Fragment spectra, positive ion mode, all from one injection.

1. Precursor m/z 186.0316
pic 79.0214 intensité 2
pic 105.0576 intensité 2
pic 139.1134 intensité 2
pic 140.0260 intensité 100 = C7H7ClN+ (loss of CH2O2)
pic 141.0311 intensité 10
pic 142.0237 intensité 12
pic 163.1142 intensité 4
pic 186.0324 intensité 21 = C8H9ClNO2+ (precursor)
ID: [M+H]+ of C8H8ClNO2; a weak lead is 2-(4-chloroanilino)acetic acid, O=C(O)CNc1ccc(Cl)cc1 or something close to it. Retention time: 4.4 min.
Chance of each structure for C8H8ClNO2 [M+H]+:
2-(4-chloroanilino)acetic acid, O=C(O)CNc1ccc(Cl)cc1 (0.46)
something else (0.54)

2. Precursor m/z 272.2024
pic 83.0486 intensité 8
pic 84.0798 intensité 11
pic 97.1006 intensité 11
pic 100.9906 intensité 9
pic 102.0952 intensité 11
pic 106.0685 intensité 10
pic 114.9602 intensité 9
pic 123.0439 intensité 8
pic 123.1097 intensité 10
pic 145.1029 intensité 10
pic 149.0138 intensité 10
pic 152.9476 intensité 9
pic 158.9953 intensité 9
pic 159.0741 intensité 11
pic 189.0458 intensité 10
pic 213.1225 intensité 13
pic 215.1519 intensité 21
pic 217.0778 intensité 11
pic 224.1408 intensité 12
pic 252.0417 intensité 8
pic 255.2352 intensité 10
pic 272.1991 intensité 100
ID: No confident match or formula. Retention time: 4.3 min.

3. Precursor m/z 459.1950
pic 137.0583 intensité 5 = C6H10NaO2+
pic 143.0150 intensité 2
pic 155.1057 intensité 2
pic 157.0126 intensité 2 = C6H5O5+
pic 189.1279 intensité 2 = C13H17O+
pic 200.1649 intensité 3 = C11H22NO2+
pic 222.1529 intensité 2
pic 226.2343 intensité 2
pic 242.1376 intensité 2
pic 258.1129 intensité 2 = C15H16NO3+
pic 283.1652 intensité 7 = C14H23N2O4+
pic 284.1587 intensité 2
pic 288.1572 intensité 5 = C15H23NNaO3+
pic 295.0447 intensité 2
pic 295.9825 intensité 2
pic 298.0798 intensité 2
pic 303.3645 intensité 2
pic 325.1730 intensité 25 = C14H26N2NaO5+
pic 326.1814 intensité 3 = C13H28NO8+
pic 355.1882 intensité 2 = C17H27N2O6+
pic 441.1691 intensité 2
pic 459.1941 intensité 100 = C18H32N2NaO10+ (precursor)
ID: C18H32N2NaO10+; most likely C18H32N2O10 as [M+Na]+. No structure assigned. Another ion of the same compound would help confirm this. Retention time: 4.4 min.

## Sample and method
Sample origin: Homo sapiens
Instrument: maXis 4G
Preparation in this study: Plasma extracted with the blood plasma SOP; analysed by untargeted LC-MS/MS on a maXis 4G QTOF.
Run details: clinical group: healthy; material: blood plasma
Dataset: Nobel twin study blood plasma
MassIVE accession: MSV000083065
